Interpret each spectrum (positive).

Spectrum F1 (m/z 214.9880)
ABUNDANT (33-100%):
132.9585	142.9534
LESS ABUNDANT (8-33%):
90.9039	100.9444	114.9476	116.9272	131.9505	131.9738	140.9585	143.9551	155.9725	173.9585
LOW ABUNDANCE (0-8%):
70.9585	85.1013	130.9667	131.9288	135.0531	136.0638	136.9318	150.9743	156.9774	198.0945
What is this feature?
Reads as inorganic or metal-containing ion. Estimated probability 0.80. Observed at 2.4 min.

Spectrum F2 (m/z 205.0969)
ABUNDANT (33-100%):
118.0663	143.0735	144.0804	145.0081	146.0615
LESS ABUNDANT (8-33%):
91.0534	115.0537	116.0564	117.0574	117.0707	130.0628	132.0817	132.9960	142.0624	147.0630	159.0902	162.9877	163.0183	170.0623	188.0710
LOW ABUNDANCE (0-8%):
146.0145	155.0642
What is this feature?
Composition C11H13N2O2+; not identified further. A better scan would help confirm this. Observed at 2.1 min.

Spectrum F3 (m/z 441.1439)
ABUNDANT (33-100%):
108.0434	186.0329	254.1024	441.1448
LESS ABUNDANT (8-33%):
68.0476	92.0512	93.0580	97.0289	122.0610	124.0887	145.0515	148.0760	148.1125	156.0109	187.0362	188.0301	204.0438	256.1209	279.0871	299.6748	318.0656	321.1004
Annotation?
Likely Cc1cc(C)nc(NS(=O)(=O)c2ccc(NC3OC(CO)C(O)C(O)C3O)cc2)n1 (C18H24N4O7S, [M+H]+). Estimated probability 0.70. Observed at 2.0 min.
Annotated peaks: m/z 441.1448 C18H25N4O7S+ precursor; m/z 318.0656 C15H14N2O4S+•; m/z 279.0871 C15H11N4O2+; m/z 254.1024 C12H16NO5+; m/z 188.0301 C5H6N3O5+; m/z 156.0109 C6H6NO2S+; m/z 148.1125 C10H14N+; m/z 148.0760 C9H10NO+; m/z 145.0515 C9H7NO+•; m/z 108.0434 C6H6NO+; m/z 97.0289 C5H5O2+; m/z 93.0580 C6H7N+•
Possible structures for C18H24N4O7S [M+H]+ (probability): Cc1cc(C)nc(NS(=O)(=O)c2ccc(NC3OC(CO)C(O)C(O)C3O)cc2)n1 0.70; something else 0.30

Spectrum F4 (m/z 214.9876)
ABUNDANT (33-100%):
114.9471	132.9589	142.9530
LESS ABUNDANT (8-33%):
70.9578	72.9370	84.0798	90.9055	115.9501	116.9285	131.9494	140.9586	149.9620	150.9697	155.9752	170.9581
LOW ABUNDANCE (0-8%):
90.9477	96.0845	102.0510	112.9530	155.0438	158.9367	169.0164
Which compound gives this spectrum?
Reads as inorganic or metal-containing ion. Estimated probability 0.80. Observed at 1.9 min.

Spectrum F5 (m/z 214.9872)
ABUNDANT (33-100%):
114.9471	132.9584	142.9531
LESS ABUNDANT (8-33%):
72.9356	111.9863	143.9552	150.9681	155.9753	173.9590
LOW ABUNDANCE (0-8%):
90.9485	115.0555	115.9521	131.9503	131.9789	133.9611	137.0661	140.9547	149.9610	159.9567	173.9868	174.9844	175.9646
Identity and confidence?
Reads as inorganic or metal-containing ion. Estimated probability 0.80. Observed at 1.6 min.

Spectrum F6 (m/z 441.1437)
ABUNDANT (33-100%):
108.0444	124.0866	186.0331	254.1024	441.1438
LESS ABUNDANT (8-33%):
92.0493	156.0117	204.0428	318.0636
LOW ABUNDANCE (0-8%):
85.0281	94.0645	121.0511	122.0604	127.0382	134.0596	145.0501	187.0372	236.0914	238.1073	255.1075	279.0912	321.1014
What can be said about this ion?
Likely Cc1cc(C)nc(NS(=O)(=O)c2ccc(NC3OC(CO)C(O)C(O)C3O)cc2)n1 (C18H24N4O7S, [M+H]+). Estimated probability 0.77. Observed at 2.1 min.
Annotated peaks: m/z 441.1438 C18H25N4O7S+ precursor; m/z 321.1014 C14H17N4O3S+; m/z 318.0636 C12H16NO7S+; m/z 279.0912 C12H15N4O2S+; m/z 254.1024 C12H16NO5+; m/z 238.1073 C12H16NO4+; m/z 236.0914 C12H14NO4+; m/z 156.0117 C6H6NO2S+; m/z 134.0596 C8H8NO+; m/z 127.0382 C6H7O3+; m/z 124.0866 C6H10N3+; m/z 122.0604 C7H8NO+; m/z 121.0511 C5H5N4+; m/z 108.0444 C6H6NO+; m/z 94.0645 C6H8N+; m/z 92.0493 C6H6N+; m/z 85.0281 C4H5O2+
Possible structures for C18H24N4O7S [M+H]+ (probability): Cc1cc(C)nc(NS(=O)(=O)c2ccc(NC3OC(CO)C(O)C(O)C3O)cc2)n1 0.77; something else 0.23

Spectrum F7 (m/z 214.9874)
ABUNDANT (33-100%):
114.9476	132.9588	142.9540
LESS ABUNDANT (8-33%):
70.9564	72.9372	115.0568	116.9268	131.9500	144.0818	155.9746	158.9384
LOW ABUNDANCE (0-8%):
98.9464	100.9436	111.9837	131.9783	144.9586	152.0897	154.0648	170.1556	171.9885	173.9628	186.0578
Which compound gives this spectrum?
Reads as inorganic or metal-containing ion. Estimated probability 0.80. Observed at 2.2 min.

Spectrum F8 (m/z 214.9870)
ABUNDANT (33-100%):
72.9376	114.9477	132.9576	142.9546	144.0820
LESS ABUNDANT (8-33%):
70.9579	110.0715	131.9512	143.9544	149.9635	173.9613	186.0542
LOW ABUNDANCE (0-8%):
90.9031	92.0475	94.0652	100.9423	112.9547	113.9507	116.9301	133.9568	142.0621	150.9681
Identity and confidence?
Reads as inorganic or metal-containing ion. Estimated probability 0.80. Observed at 2.2 min.

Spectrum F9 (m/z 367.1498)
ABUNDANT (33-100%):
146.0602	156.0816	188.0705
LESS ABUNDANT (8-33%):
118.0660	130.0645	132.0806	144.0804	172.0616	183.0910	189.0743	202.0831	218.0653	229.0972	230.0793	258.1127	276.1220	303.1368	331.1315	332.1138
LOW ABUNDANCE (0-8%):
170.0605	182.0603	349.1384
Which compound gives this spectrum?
Likely 1-beta-D-Glucopyranosyl-L-tryptophan, NC(Cc1cn(C2OC(CO)C(O)C(O)C2O)c2ccccc12)C(=O)O (C17H22N2O7, [M+H]+). Likely class: Nucleoside and nucleotide analogues. Estimated probability 0.71. Observed at 1.7 min.
Annotated peaks: m/z 349.1384 C17H21N2O6+ (loss of H2O); m/z 276.1220 C15H18NO4+ (loss of C2H5NO3); m/z 258.1127 C15H16NO3+; m/z 229.0972 C13H13N2O2+; m/z 218.0653 C8H12NO6+; m/z 188.0705 C11H10NO2+; m/z 183.0910 C12H11N2+; m/z 182.0603 C12H8NO+; m/z 170.0605 C11H8NO+; m/z 146.0602 C9H8NO+; m/z 144.0804 C10H10N+; m/z 132.0806 C9H10N+; m/z 130.0645 C9H8N+ indolylmethyl (quinolinium)
Possible structures for C17H22N2O7 [M+H]+ (probability): 1-beta-D-Glucopyranosyl-L-tryptophan, NC(Cc1cn(C2OC(CO)C(O)C(O)C2O)c2ccccc12)C(=O)O 0.71; Tryptophan 2-C-mannoside, NC(Cc1c(C2OC(CO)C(O)C(O)C2O)[nH]c2ccccc12)C(=O)O 0.09; something else 0.20

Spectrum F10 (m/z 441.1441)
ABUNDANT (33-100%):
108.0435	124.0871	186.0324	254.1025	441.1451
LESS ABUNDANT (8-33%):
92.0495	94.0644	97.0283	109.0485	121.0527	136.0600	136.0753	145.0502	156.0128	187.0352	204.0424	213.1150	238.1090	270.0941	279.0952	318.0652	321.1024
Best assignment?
Likely Cc1cc(C)nc(NS(=O)(=O)c2ccc(NC3OC(CO)C(O)C(O)C3O)cc2)n1 (C18H24N4O7S, [M+H]+). Likely class: Benzene and substituted derivatives. Estimated probability 0.76. Observed at 2.1 min.
Annotated peaks: m/z 441.1451 C18H25N4O7S+ precursor; m/z 321.1024 C16H19NO4S+•; m/z 318.0652 C15H14N2O4S+•; m/z 279.0952 C17H15N2S+; m/z 270.0941 C16H16NOS+; m/z 254.1025 C12H16NO5+; m/z 213.1150 C14H15NO+•; m/z 156.0128 C2H6NO7+; m/z 145.0502 C7H5N4+; m/z 136.0753 C8H10NO+; m/z 136.0600 C4H10NO4+; m/z 124.0871 C6H10N3+; m/z 121.0527 C7H7NO+•; m/z 108.0435 C6H6NO+; m/z 97.0283 C5H5O2+; m/z 94.0644 C6H8N+; m/z 92.0495 C6H6N+
Possible structures for C18H24N4O7S [M+H]+ (probability): Cc1cc(C)nc(NS(=O)(=O)c2ccc(NC3OC(CO)C(O)C(O)C3O)cc2)n1 0.76; something else 0.24

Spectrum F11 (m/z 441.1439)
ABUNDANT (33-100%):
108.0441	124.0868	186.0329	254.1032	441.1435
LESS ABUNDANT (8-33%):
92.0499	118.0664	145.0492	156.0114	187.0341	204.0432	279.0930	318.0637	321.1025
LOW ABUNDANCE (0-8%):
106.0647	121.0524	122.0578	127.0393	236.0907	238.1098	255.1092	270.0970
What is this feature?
Likely Cc1cc(C)nc(NS(=O)(=O)c2ccc(NC3OC(CO)C(O)C(O)C3O)cc2)n1 (C18H24N4O7S, [M+H]+). Likely class: Benzene and substituted derivatives. Estimated probability 0.77. Observed at 2.1 min.
Annotated peaks: m/z 441.1435 C18H25N4O7S+ precursor; m/z 321.1025 C16H19NO4S+•; m/z 318.0637 C12H16NO7S+; m/z 270.0970 C12H16NO6+; m/z 238.1098 C9H20NO4S+; m/z 236.0907 C12H14NO4+; m/z 156.0114 C6H6NO2S+; m/z 145.0492 C6H9O4+; m/z 127.0393 C6H7O3+; m/z 124.0868 C6H10N3+; m/z 108.0441 C6H6NO+; m/z 106.0647 C7H8N+; m/z 92.0499 C6H6N+
Possible structures for C18H24N4O7S [M+H]+ (probability): Cc1cc(C)nc(NS(=O)(=O)c2ccc(NC3OC(CO)C(O)C(O)C3O)cc2)n1 0.77; something else 0.23

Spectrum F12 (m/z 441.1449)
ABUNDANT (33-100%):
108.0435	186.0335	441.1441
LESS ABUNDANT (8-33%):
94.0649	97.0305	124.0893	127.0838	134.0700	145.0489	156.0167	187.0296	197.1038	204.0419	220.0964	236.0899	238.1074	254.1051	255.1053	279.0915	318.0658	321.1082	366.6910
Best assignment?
Tentatively Cc1cc(C)nc(NS(=O)(=O)c2ccc(NC3OC(CO)C(O)C(O)C3O)cc2)n1 (C18H24N4O7S, [M+H]+). Likely class: Benzene and substituted derivatives. A better scan would help confirm this. Estimated probability 0.65. Observed at 2.0 min.
Annotated peaks: m/z 441.1441 C18H25N4O7S+ precursor; m/z 321.1082 C15H17N2O6+; m/z 318.0658 C15H14N2O4S+•; m/z 254.1051 C9H20NO5S+; m/z 238.1074 C12H16NO4+; m/z 220.0964 C12H14NO3+; m/z 197.1038 C10H15NO3+•; m/z 156.0167 C5H4N2O4+•; m/z 145.0489 C6H9O4+; m/z 134.0700 C7H8N3+; m/z 108.0435 C6H6NO+; m/z 94.0649 C6H8N+
Possible structures for C18H24N4O7S [M+H]+ (probability): Cc1cc(C)nc(NS(=O)(=O)c2ccc(NC3OC(CO)C(O)C(O)C3O)cc2)n1 0.65; something else 0.35

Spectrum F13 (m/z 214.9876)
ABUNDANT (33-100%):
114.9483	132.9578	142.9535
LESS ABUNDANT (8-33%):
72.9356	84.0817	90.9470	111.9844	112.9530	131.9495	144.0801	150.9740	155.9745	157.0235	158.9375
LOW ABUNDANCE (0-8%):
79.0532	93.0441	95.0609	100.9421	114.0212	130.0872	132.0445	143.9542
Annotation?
Reads as inorganic or metal-containing ion. Estimated probability 0.80. Observed at 2.4 min.

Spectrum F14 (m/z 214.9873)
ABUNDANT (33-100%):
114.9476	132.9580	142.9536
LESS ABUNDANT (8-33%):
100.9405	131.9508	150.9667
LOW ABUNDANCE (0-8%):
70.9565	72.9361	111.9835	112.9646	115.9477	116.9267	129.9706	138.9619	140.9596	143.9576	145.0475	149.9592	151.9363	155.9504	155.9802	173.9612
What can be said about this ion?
Reads as inorganic or metal-containing ion. Estimated probability 0.80. Observed at 1.6 min.

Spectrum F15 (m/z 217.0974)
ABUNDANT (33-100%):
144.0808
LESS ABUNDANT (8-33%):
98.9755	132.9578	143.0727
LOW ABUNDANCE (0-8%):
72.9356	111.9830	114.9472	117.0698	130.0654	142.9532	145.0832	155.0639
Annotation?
C12H13N2O2+; most likely C12H12N2O2 as [M+H]+. No structure assigned. Likely class: Indoles and derivatives. Estimated probability 0.90. Observed at 2.2 min.
Annotated peaks: m/z 144.0808 C10H10N+ (loss of C2H3NO2); m/z 117.0698 C9H9+
Possible structures for C12H12N2O2 [M+H]+ (probability): N-[2-(1H-indol-3-yl)ethyl]-2-oxoacetamide, O=CC(=O)NCCc1c[nH]c2ccccc12 0.27; O=CN(C=O)CCc1c[nH]c2ccccc12 (in silico) 0.07; something else 0.66

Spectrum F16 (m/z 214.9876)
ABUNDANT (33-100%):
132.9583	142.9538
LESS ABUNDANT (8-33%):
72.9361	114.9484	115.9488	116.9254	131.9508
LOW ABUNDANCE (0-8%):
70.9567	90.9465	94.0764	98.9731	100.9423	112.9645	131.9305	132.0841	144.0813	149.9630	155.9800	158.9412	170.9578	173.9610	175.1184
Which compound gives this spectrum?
Reads as inorganic or metal-containing ion. Estimated probability 0.80. Observed at 2.3 min.

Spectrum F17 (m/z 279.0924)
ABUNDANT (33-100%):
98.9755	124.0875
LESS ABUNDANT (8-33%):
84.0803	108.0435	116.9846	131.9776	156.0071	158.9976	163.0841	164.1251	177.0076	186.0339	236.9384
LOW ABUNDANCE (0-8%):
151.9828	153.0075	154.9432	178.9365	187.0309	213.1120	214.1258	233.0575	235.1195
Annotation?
Ion formula probably C8H15N4O7+. Possibly formed in the source. Much of the strong signal is not assigned to this ion. Observed at 2.1 min.

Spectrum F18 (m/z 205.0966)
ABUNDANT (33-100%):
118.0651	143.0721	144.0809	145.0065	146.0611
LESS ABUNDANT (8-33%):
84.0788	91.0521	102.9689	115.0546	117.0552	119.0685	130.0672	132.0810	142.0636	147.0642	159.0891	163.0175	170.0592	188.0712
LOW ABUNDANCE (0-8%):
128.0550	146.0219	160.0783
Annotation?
Composition C11H13N2O2+; not identified further. A better scan would help confirm this. Observed at 2.0 min.

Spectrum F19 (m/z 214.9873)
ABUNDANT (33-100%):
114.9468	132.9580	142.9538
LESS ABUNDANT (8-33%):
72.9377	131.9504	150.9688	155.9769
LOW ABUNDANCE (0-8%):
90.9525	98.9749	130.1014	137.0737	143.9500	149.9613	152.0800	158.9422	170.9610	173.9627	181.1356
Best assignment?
Reads as inorganic or metal-containing ion. Estimated probability 0.80. Observed at 1.9 min.

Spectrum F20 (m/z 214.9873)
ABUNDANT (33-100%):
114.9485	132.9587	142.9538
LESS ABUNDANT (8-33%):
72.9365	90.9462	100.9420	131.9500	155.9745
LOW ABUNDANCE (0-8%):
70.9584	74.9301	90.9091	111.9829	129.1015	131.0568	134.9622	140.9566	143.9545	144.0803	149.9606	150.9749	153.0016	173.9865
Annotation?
Reads as inorganic or metal-containing ion. Estimated probability 0.80. Observed at 1.6 min.

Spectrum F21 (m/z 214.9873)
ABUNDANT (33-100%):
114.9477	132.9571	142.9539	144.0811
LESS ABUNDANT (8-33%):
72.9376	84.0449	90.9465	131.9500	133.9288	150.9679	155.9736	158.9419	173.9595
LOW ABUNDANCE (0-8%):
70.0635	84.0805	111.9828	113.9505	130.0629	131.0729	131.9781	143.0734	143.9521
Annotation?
Reads as inorganic or metal-containing ion. Estimated probability 0.80. Observed at 2.2 min.

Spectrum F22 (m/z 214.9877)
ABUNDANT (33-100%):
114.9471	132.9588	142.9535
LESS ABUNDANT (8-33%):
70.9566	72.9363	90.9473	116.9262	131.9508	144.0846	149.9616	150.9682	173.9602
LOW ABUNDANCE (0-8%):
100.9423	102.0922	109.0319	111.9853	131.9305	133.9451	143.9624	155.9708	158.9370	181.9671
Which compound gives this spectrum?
Reads as inorganic or metal-containing ion. Estimated probability 0.80. Observed at 1.9 min.

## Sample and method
MS platform: impact
Preparation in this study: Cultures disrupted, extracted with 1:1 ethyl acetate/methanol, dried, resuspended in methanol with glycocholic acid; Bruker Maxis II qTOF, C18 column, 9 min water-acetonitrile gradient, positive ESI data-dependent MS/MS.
Run type: medium control
Setting: static 24-well plate, 37 C
Time: 72 h
Medium: ASMDM artificial sputum medium
Title: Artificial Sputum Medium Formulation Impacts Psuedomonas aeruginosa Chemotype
